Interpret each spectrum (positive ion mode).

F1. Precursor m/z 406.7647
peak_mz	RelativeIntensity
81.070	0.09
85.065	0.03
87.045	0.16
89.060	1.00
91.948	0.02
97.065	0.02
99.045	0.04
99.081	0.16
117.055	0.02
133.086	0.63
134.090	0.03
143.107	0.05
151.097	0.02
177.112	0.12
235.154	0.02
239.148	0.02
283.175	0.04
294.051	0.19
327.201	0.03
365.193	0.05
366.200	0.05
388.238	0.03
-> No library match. Formula: undetermined. By mass alone: 143.107 C8H15O2+, 99.081 C6H11O+, 89.060 C4H9O2+, 87.045 C4H7O2+, 81.070 C6H9+. Often a marker: 89.060 (polyethylene glycol unit); isomers are possible. tR 5.9 min.

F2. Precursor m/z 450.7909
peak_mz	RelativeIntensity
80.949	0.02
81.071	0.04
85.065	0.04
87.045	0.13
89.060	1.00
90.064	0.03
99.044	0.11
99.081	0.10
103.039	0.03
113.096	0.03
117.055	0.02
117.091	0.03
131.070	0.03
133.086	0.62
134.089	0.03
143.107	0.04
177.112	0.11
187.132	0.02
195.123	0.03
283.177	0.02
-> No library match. Formula: undetermined. By mass alone: 99.081 C6H11O+, 99.044 C5H7O2+, 89.060 C4H9O2+, 87.045 C4H7O2+. Often a marker: 89.060 (polyethylene glycol unit); isomers are possible. tR 6.1 min.

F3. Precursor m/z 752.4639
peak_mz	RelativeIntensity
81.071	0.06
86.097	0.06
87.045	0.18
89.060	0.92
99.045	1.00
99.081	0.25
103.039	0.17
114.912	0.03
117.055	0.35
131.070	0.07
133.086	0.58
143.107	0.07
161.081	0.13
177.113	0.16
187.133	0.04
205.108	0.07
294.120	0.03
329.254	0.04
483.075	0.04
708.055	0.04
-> Ion C33H70NO17+, likely [M+NH4]+ of C33H66O17; structure open. Confidence 0.88. tR 6.0 min.
Peak assignments: 205.108 = C9H17O5+; 187.133 = C10H19O3+; 177.113 = C8H17O4+; 161.081 = C7H13O4+; 143.107 = C8H15O2+; 133.086 = C6H13O3+; 131.070 = C6H11O3+; 117.055 = C5H9O3+; 103.039 = C4H7O3+; 99.081 = C6H11O+; 99.045 = C5H7O2+; 89.060 = C4H9O2+; 87.045 = C4H7O2+; 81.071 = C6H9+

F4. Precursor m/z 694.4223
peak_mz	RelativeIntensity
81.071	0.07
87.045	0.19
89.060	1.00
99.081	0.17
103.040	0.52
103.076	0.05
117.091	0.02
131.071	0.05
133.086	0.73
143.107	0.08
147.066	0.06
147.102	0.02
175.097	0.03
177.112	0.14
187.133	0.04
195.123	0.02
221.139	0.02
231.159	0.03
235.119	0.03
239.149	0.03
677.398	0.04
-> Ion C30H64NO16+, likely [M+NH4]+ of C30H60O16; structure open. Confidence 0.80. tR 5.7 min.
Peak assignments: 187.133 = C10H19O3+; 177.112 = C8H17O4+; 147.066 = C6H11O4+; 143.107 = C8H15O2+; 133.086 = C6H13O3+; 131.071 = C6H11O3+; 103.076 = C5H11O2+; 103.040 = C4H7O3+; 99.081 = C6H11O+; 89.060 = C4H9O2+; 87.045 = C4H7O2+; 81.071 = C6H9+

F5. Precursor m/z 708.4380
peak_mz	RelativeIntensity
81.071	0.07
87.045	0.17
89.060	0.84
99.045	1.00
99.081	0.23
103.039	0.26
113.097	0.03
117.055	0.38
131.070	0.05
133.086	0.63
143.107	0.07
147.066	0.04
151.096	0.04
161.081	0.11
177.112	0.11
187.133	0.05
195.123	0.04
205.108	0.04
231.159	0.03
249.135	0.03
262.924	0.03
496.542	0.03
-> Ion C31H66NO16+, likely [M+NH4]+ of C31H62O16; structure open. Confidence 0.88. tR 5.9 min.
Peak assignments: 205.108 = C9H17O5+; 195.123 = C8H19O5+; 187.133 = C10H19O3+; 177.112 = C8H17O4+; 161.081 = C7H13O4+; 143.107 = C8H15O2+; 133.086 = C6H13O3+; 131.070 = C6H11O3+; 117.055 = C5H9O3+; 103.039 = C4H7O3+; 99.081 = C6H11O+; 99.045 = C5H7O2+; 89.060 = C4H9O2+; 87.045 = C4H7O2+; 81.071 = C6H9+

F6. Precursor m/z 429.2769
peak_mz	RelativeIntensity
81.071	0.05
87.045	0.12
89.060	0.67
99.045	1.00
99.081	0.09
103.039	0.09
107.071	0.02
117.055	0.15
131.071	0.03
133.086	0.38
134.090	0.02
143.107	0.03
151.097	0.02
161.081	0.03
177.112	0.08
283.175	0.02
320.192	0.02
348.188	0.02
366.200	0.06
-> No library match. Formula: undetermined. By mass alone: 117.055 C5H9O3+, 103.039 C4H7O3+, 99.081 C6H11O+, 99.045 C5H7O2+, 89.060 C4H9O2+, 87.045 C4H7O2+, 81.071 C6H9+. Often a marker: 89.060 (polyethylene glycol unit); isomers are possible. tR 6.2 min.

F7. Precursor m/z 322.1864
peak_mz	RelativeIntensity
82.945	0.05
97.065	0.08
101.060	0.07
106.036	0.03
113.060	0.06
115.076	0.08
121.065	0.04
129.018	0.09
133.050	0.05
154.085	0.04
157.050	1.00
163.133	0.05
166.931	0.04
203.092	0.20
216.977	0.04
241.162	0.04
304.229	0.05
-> Ion C14H28NO7+, likely [M+NH4]+ of C14H24O7; structure open. Confidence 0.85. tR 6.8 min.
Peak assignments: 203.092 = C9H15O5+; 163.133 = C8H19O3+; 157.050 = C7H9O4+; 133.050 = C5H9O4+; 129.018 = C5H5O4+; 115.076 = C6H11O2+; 113.060 = C6H9O2+; 101.060 = C5H9O2+; 97.065 = C6H9O+

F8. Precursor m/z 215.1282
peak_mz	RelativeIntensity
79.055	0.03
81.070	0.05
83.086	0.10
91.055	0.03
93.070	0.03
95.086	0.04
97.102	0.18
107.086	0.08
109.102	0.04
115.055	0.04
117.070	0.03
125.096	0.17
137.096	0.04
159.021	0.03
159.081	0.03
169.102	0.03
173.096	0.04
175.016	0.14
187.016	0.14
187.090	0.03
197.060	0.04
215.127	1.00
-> Ion C11H19O4+, likely [M+H]+ of C11H18O4; structure open. Confidence 0.78. tR 6.9 min.
Peak assignments: 215.127 = precursor; 137.096 = C9H13O+; 125.096 = C8H13O+; 117.070 = C9H9+; 115.055 = C9H7+; 109.102 = C8H13+; 107.086 = C8H11+; 97.102 = C7H13+; 95.086 = C7H11+; 93.070 = C7H9+; 91.055 = C7H7+; 83.086 = C6H11+; 81.070 = C6H9+; 79.055 = C6H7+

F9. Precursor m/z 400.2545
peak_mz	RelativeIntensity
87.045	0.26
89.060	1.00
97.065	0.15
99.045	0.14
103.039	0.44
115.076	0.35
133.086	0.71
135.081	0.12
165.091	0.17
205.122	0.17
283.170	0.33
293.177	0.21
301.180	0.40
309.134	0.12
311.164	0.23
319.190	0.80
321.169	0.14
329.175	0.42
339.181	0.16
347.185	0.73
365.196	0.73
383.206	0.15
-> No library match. Formula: undetermined. By mass alone: 135.081 C9H11O+, 103.039 C4H7O3+, 99.045 C5H7O2+, 97.065 C6H9O+, 89.060 C4H9O2+, 87.045 C4H7O2+. Often a marker: 89.060 (polyethylene glycol unit); isomers are possible. tR 6.0 min.

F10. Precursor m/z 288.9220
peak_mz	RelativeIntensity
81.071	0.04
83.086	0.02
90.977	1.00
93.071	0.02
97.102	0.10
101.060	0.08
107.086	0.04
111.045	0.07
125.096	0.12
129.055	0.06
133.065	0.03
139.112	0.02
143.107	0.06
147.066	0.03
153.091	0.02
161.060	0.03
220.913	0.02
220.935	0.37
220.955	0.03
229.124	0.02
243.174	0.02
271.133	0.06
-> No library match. Formula: undetermined. tR 7.0 min.

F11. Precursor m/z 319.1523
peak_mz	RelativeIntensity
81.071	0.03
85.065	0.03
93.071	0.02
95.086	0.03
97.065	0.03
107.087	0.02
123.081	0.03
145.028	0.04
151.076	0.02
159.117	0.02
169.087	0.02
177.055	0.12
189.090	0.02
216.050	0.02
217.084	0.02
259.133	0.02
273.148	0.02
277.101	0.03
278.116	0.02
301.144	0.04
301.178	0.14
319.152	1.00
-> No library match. Formula: undetermined. Precursor loses CH2O2 to 273.148. By mass alone: 159.117 C12H15+, 123.081 C8H11O+, 107.087 C8H11+, 97.065 C6H9O+, 95.086 C7H11+, 93.071 C7H9+, 85.065 C5H9O+, 81.071 C6H9+. tR 6.7 min.

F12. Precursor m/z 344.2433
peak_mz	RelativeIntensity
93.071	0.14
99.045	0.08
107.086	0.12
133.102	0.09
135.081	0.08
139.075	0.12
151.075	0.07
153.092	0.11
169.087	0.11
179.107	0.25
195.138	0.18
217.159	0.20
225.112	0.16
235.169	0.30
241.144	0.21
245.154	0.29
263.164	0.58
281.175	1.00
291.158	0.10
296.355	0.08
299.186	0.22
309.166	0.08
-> Ion C18H34NO5+, likely [M+NH4]+ of C18H30O5; structure open. Confidence 0.84. tR 6.2 min.
Peak assignments: 299.186 = C16H27O5+; 281.175 = C16H25O4+; 263.164 = C16H23O3+; 245.154 = C16H21O2+; 241.144 = C13H21O4+; 235.169 = C15H23O2+; 217.159 = C15H21O+; 195.138 = C12H19O2+; 179.107 = C11H15O2+; 169.087 = C9H13O3+; 153.092 = C9H13O2+; 151.075 = C9H11O2+; 139.075 = C8H11O2+; 135.081 = C9H11O+; 133.102 = C10H13+; 107.086 = C8H11+; 99.045 = C5H7O2+; 93.071 = C7H9+

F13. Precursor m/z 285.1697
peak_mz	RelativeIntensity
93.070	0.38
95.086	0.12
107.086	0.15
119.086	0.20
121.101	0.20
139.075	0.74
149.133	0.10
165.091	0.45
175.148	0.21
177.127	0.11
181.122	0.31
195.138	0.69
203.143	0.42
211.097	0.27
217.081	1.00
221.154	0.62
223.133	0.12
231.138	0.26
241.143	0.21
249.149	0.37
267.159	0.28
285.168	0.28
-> Ion C15H25O5+, likely [M+H]+ of C15H24O5; structure open. Confidence 0.95. tR 5.6 min.
Peak assignments: 285.168 = precursor; 267.159 = C15H23O4+; 249.149 = C15H21O3+; 241.143 = C13H21O4+; 231.138 = C15H19O2+; 223.133 = C13H19O3+; 221.154 = C14H21O2+; 211.097 = C11H15O4+; 203.143 = C14H19O+; 195.138 = C12H19O2+; 181.122 = C11H17O2+; 177.127 = C12H17O+; 175.148 = C13H19+; 165.091 = C10H13O2+; 149.133 = C11H17+; 139.075 = C8H11O2+; 121.101 = C9H13+; 119.086 = C9H11+; 107.086 = C8H11+; 95.086 = C7H11+; 93.070 = C7H9+

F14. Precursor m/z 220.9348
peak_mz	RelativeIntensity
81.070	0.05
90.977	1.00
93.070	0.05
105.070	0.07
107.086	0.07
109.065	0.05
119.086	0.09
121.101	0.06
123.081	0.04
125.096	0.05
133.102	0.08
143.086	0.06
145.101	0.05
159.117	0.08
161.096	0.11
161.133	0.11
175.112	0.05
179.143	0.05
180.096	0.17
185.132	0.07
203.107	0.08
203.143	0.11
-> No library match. Formula: undetermined. tR 6.5 min.

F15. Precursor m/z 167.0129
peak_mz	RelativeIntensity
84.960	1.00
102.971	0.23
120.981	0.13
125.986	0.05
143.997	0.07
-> Reads as inorganic or metal-containing ion. Confidence 0.80. tR 7.3 min.

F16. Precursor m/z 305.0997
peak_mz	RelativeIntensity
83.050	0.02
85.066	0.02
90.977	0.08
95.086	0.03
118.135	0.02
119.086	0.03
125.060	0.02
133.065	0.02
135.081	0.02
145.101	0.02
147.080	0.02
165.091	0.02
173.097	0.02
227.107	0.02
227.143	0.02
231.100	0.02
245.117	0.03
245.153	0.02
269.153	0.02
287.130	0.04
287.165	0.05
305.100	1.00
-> Tentative composition C14H18NaO6+. This ion alone may not settle the call. Confidence 0.79. tR 6.7 min.
Peak assignments: 305.100 = precursor; 231.100 = C12H16NaO3+; 173.097 = C12H13O+; 165.091 = C10H13O2+; 147.080 = C10H11O+; 145.101 = C11H13+; 135.081 = C9H11O+; 133.065 = C9H9O+; 125.060 = C7H9O2+; 119.086 = C9H11+; 95.086 = C7H11+; 85.066 = C5H9O+; 83.050 = C5H7O+

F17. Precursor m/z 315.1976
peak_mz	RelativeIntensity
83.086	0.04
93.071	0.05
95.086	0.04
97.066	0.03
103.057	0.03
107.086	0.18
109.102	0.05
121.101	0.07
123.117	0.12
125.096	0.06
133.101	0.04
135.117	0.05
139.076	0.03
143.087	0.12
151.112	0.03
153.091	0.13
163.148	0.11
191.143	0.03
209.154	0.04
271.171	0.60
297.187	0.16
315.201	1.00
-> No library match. Formula: undetermined. By mass alone: 163.148 C12H19+, 135.117 C10H15+, 133.101 C10H13+, 123.117 C9H15+, 121.101 C9H13+, 109.102 C8H13+, 107.086 C8H11+, 97.066 C6H9O+, 95.086 C7H11+, 93.071 C7H9+, 83.086 C6H11+. tR 6.4 min.

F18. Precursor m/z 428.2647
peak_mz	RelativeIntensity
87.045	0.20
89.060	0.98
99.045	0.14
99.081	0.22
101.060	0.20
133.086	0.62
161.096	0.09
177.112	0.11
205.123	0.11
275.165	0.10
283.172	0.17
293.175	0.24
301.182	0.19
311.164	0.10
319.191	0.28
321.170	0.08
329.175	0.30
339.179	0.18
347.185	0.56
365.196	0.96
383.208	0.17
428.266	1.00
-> Ion C22H38NO7+, likely [M+NH4]+ of C22H34O7; structure open. Confidence 0.77. tR 6.1 min.
Peak assignments: 428.266 = precursor; 383.208 = C20H31O7+; 365.196 = C20H29O6+; 347.185 = C20H27O5+; 329.175 = C20H25O4+; 319.191 = C19H27O4+; 311.164 = C20H23O3+; 301.182 = C19H25O3+; 293.175 = C17H25O4+; 283.172 = C19H23O2+; 205.123 = C13H17O2+; 177.112 = C8H17O4+; 161.096 = C11H13O+; 133.086 = C6H13O3+; 101.060 = C5H9O2+; 99.081 = C6H11O+; 99.045 = C5H7O2+; 89.060 = C4H9O2+; 87.045 = C4H7O2+

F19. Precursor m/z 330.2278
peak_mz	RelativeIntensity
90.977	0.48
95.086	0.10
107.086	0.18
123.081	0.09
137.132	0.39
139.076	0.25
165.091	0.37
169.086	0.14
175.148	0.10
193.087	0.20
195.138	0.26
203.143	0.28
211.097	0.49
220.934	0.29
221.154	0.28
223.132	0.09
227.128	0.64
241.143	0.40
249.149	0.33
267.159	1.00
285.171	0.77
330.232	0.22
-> Ion C17H32NO5+, likely [M+NH4]+ of C17H28O5; structure open. Confidence 0.75. tR 6.0 min.
Peak assignments: 330.232 = precursor; 285.171 = C15H25O5+; 267.159 = C15H23O4+; 249.149 = C15H21O3+; 241.143 = C13H21O4+; 227.128 = C12H19O4+; 221.154 = C14H21O2+; 203.143 = C14H19O+; 195.138 = C12H19O2+; 175.148 = C13H19+; 169.086 = C9H13O3+; 165.091 = C10H13O2+; 139.076 = C8H11O2+; 137.132 = C10H17+; 123.081 = C8H11O+; 107.086 = C8H11+; 95.086 = C7H11+

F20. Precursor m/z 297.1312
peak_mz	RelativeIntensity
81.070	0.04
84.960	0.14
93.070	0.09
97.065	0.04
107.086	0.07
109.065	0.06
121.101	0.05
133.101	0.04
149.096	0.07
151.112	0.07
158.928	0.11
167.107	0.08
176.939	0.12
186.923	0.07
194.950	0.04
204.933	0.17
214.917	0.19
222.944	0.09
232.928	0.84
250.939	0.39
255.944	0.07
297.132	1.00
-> Reads as inorganic or metal-containing ion. Confidence 0.80. tR 6.6 min.

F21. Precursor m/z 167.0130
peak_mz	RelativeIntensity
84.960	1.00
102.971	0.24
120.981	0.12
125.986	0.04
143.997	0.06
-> Reads as inorganic or metal-containing ion. Confidence 0.80. tR 6.6 min.

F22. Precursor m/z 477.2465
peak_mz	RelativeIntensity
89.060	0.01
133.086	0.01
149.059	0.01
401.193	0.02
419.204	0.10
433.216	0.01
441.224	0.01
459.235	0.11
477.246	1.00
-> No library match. Ranked ion formulas (unconfirmed): C24H38NaO8+, score 0.76; C21H37N2O10+, score 0.11. The first would be C24H38O8 as [M+Na]+. Assuming C24H38NaO8+: assigned ions: 459.235 C24H36NaO7+, 419.204 C21H32NaO7+, 401.193 C21H30NaO6+, 133.086 C6H13O3+, 89.060 C4H9O2+. tR 6.6 min.

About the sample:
MS platform: Q Exactive
Study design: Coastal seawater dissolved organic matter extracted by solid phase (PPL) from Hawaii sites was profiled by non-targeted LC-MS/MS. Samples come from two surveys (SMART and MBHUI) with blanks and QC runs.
This injection: run type: blank
Project: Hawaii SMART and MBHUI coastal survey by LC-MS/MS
